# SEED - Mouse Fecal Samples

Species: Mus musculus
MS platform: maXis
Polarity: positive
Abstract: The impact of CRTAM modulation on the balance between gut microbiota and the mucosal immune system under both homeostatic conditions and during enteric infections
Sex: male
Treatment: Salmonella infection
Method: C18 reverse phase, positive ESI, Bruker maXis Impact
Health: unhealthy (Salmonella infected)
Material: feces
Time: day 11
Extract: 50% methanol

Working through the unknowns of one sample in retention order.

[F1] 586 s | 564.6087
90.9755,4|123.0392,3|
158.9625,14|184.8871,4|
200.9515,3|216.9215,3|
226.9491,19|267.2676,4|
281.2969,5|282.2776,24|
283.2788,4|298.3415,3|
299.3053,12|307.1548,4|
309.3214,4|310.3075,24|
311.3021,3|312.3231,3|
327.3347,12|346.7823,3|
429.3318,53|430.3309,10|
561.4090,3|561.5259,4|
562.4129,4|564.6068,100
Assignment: Likely inorganic or metal-containing ion. This scan alone may not settle the call.

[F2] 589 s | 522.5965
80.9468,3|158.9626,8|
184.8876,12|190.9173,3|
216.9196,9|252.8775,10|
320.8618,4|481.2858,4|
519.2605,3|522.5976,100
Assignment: Likely inorganic or metal-containing ion.

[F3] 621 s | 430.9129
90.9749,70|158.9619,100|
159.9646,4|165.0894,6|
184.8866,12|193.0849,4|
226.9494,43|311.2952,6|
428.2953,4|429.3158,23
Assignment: Likely salt cluster ion: C6H6O12Na7+.

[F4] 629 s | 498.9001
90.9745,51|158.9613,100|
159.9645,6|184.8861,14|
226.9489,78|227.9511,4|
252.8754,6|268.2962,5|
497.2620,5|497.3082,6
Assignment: Likely salt cluster ion: C7H3O10F6Na6+.

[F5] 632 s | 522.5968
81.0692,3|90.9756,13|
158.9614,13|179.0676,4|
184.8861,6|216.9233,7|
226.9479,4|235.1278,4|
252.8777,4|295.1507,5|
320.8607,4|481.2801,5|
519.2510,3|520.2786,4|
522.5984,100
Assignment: Likely inorganic or metal-containing ion.

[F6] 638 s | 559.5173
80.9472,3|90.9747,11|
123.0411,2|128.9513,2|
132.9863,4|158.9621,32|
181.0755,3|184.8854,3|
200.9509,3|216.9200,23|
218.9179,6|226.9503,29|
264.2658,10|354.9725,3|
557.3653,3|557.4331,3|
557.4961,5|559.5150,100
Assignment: Likely inorganic or metal-containing ion.

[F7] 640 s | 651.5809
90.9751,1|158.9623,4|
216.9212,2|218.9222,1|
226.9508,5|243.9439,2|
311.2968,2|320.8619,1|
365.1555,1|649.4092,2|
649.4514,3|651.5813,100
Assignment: Likely inorganic or metal-containing ion.

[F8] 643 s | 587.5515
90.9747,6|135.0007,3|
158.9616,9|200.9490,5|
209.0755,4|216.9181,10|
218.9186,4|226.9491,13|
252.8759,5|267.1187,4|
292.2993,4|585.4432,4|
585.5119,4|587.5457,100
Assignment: Likely inorganic or metal-containing ion.
